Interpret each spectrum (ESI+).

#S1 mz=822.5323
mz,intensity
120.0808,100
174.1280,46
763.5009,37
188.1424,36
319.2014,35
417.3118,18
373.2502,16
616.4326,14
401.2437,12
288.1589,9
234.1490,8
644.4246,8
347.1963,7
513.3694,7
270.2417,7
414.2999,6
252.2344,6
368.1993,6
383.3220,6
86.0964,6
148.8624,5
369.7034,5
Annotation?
By mass alone: 174.1280 C12H16N+, 120.0808 C8H10N+, 86.0964 C5H12N+. Commonly read as 120.0808 (phenylalanine immonium), though other structures fit. Formula: undetermined. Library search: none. Elutes at 8.3 min.

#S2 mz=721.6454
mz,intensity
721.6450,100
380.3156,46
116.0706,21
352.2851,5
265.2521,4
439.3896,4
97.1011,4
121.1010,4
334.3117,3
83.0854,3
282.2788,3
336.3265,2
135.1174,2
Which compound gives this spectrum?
Ranked ion formulas (unconfirmed): C44H85N2O5+, score 0.69. If C44H85N2O5+: peaks explained: 439.3896 C26H51N2O3+, 380.3156 C23H42NO3+, 352.2851 C21H38NO3+, 336.3265 C22H42NO+, 282.2788 C18H36NO+, 265.2521 C18H33O+, 135.1174 C10H15+, 121.1010 C9H13+, 116.0706 C5H10NO2+, 97.1011 C7H13+, 83.0854 C6H11+. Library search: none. Elutes at 8.3 min.

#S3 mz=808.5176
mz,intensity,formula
120.0807,100,C8H10N+
188.1434,33,C13H18N+
174.1277,30,C12H16N+
763.4978,30,C44H67N4O7+ (CH3NO lost)
319.2018,21,C18H27N2O3+
373.2480,16,C22H33N2O3+
417.3109,12,C25H41N2O3+
305.1866,11,C17H25N2O3+
288.1593,10,C17H22NO3+
105.0698,9,C8H9+
401.2428,9,C23H33N2O4+
86.0966,8,C5H12N+
234.1490,7,C14H20NO2+
234.1127,6,C13H16NO3+
644.4262,6,C36H58N3O7+
270.2430,6,C16H32NO2+
132.0807,5,C9H10N+
485.3760,5,
616.4361,5,C40H58NO4+
431.3280,4,C26H43N2O3+
Which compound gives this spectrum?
Tentative composition C45H70N5O8+. Estimated probability 0.70. Elutes at 8.3 min.

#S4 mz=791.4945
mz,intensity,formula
120.0807,100,C8H10N+
188.1431,50,C13H18N+
305.1856,24,C17H25N2O3+
763.4991,21,C44H67N4O7+ (CO lost)
86.0964,16,C5H12N+
373.2483,13,C22H33N2O3+
431.3265,12,C26H43N2O3+
401.2433,10,C23H33N2O4+
284.2581,9,C17H34NO2+
288.1594,8,C17H22NO3+
234.1486,7,C14H20NO2+
105.0698,7,C8H9+
216.1382,6,C14H18NO+
220.0966,5,C12H14NO3+
333.1805,5,C18H25N2O4+
527.3843,4,C32H51N2O4+
Annotation?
Tentative composition C45H67N4O8+. Estimated probability 0.58. Elutes at 8.4 min.

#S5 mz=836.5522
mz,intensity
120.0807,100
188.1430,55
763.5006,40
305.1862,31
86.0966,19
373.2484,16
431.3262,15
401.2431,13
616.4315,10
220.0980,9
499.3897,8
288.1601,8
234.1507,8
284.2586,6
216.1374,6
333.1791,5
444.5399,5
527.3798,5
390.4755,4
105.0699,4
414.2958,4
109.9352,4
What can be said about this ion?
By mass alone: 120.0807 C8H10N+, 86.0966 C5H12N+. Commonly read as 120.0807 (phenylalanine immonium), 86.0966 (leucine or isoleucine immonium), though other structures fit. Formula: undetermined. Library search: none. Elutes at 8.4 min.

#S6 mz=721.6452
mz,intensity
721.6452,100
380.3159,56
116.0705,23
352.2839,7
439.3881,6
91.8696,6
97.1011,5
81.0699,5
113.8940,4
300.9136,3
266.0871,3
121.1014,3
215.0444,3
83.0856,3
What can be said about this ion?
Ranked ion formulas (unconfirmed): C44H85N2O5+, score 0.62. If C44H85N2O5+: fragment formulas: 439.3881 C26H51N2O3+, 380.3159 C23H42NO3+, 352.2839 C21H38NO3+, 121.1014 C9H13+, 116.0705 C5H10NO2+, 97.1011 C7H13+, 83.0856 C6H11+, 81.0699 C6H9+. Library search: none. Elutes at 8.4 min.

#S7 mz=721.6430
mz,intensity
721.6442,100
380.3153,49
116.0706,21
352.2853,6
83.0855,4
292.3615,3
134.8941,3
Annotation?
By mass alone: 116.0706 C5H10NO2+, 83.0855 C6H11+. Ranked ion formulas (unconfirmed): C44H85N2O5+, score 0.09. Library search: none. Elutes at 8.4 min.

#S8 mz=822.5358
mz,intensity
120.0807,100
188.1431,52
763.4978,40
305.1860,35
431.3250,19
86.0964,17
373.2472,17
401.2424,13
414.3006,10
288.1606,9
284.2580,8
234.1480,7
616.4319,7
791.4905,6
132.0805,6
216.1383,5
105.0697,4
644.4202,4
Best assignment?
By mass alone: 132.0805 C9H10N+, 120.0807 C8H10N+, 86.0964 C5H12N+. Commonly read as 120.0807 (phenylalanine immonium), 86.0964 (leucine or isoleucine immonium), though other structures fit. Formula: undetermined. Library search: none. Elutes at 8.4 min.

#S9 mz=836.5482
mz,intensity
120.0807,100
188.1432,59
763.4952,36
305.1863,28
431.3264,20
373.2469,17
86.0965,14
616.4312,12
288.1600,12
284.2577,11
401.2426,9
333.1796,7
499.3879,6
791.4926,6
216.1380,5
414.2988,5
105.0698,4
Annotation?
By mass alone: 120.0807 C8H10N+, 86.0965 C5H12N+. Commonly read as 120.0807 (phenylalanine immonium), though other structures fit. Formula: undetermined. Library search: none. Elutes at 8.4 min.

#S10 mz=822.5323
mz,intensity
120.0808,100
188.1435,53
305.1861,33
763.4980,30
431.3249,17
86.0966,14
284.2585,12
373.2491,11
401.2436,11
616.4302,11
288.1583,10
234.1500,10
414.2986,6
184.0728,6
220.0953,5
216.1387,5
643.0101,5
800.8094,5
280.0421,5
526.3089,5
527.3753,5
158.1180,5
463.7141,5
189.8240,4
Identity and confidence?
By mass alone: 120.0808 C8H10N+, 86.0966 C5H12N+. Commonly read as 120.0808 (phenylalanine immonium), though other structures fit. Formula: undetermined. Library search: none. Elutes at 8.4 min.

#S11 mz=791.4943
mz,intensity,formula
120.0807,100,C8H10N+
188.1433,58,C13H18N+
305.1856,30,C17H25N2O3+
763.5016,29,C44H67N4O7+ (CO lost)
431.3265,17,C26H43N2O3+
86.0965,17,C5H12N+
373.2481,14,C22H33N2O3+
401.2431,13,C23H33N2O4+
288.1590,10,C17H22NO3+
284.2588,10,C17H34NO2+
234.1490,9,C14H20NO2+
527.3839,7,C32H51N2O4+
105.0698,6,C8H9+
333.1805,6,C18H25N2O4+
216.1383,6,C14H18NO+
220.0981,5,
414.3020,5,
499.3910,4,C31H51N2O3+
Identity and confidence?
Tentative composition C45H67N4O8+. Estimated probability 0.58. Elutes at 8.5 min.

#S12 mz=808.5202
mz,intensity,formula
120.0808,100,C8H10N+
188.1433,51,C13H18N+
763.4992,34,C44H67N4O7+ (CH3NO lost)
305.1848,28,
86.0965,19,C5H12N+
401.2426,17,C23H33N2O4+
284.2583,17,C17H34NO2+
373.2485,14,C22H33N2O3+
431.3265,13,C26H43N2O3+
616.4319,12,C35H58N3O6+
288.1591,11,C17H22NO3+
105.0696,7,C8H9+
234.1488,7,C14H20NO2+
220.0963,6,C12H14NO3+
527.3853,6,C32H51N2O4+
606.3713,6,
333.1790,6,
436.0942,5,
184.0739,5,
629.3680,5,
132.0807,5,C9H10N+
325.8429,5,
216.1380,5,C14H18NO+
132.8714,4,
83.8730,4,
What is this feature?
Tentative composition C45H70N5O8+. Estimated probability 0.70. Elutes at 8.5 min.

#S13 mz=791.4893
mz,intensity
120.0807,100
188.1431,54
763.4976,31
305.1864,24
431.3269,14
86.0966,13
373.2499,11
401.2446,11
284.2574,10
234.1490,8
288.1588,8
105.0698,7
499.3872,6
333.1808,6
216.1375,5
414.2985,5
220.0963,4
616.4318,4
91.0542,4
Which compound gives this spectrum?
By mass alone: 120.0807 C8H10N+, 105.0698 C8H9+, 86.0966 C5H12N+. Commonly read as 120.0807 (phenylalanine immonium), though other structures fit. Formula: undetermined. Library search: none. Elutes at 8.5 min.

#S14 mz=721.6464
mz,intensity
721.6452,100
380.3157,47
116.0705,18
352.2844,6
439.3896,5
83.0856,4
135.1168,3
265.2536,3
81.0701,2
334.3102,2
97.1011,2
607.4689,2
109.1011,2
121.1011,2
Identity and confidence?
By mass alone: 135.1168 C10H15+, 116.0705 C5H10NO2+, 83.0856 C6H11+, 81.0701 C6H9+. Ranked ion formulas (unconfirmed): C44H85N2O5+, score 0.36. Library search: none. Elutes at 8.5 min.

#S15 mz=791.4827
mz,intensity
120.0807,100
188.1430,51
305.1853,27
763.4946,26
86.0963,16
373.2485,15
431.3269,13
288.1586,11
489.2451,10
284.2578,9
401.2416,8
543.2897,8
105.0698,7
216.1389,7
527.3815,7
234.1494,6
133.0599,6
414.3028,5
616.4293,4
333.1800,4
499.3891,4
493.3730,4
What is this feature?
By mass alone: 120.0807 C8H10N+, 105.0698 C8H9+, 86.0963 C5H12N+. Commonly read as 120.0807 (phenylalanine immonium), 86.0963 (leucine or isoleucine immonium), though other structures fit. Formula: undetermined. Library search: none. Elutes at 8.5 min.

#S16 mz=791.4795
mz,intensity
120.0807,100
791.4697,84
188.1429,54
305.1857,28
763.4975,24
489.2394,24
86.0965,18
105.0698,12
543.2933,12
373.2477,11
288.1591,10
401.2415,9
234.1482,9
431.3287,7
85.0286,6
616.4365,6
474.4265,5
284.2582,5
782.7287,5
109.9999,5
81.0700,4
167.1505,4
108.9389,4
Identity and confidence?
By mass alone: 120.0807 C8H10N+, 105.0698 C8H9+, 86.0965 C5H12N+, 85.0286 C4H5O2+. Commonly read as 120.0807 (phenylalanine immonium), 86.0965 (leucine or isoleucine immonium), though other structures fit. Formula: undetermined. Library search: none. Elutes at 8.5 min.

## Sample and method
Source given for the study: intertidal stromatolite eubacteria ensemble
Acquired on: Q Exactive
Study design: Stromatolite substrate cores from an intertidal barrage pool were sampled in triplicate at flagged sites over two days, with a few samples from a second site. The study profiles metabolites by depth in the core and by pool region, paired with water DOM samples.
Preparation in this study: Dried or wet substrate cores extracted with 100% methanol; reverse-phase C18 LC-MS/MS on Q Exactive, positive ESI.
Sample: setting: Middle of pool; time: day 1; core depth: middle; method: C18 reverse phase, positive ESI, Q Exactive; extract: methanol (100%); material: stromatolite substrate core
Project: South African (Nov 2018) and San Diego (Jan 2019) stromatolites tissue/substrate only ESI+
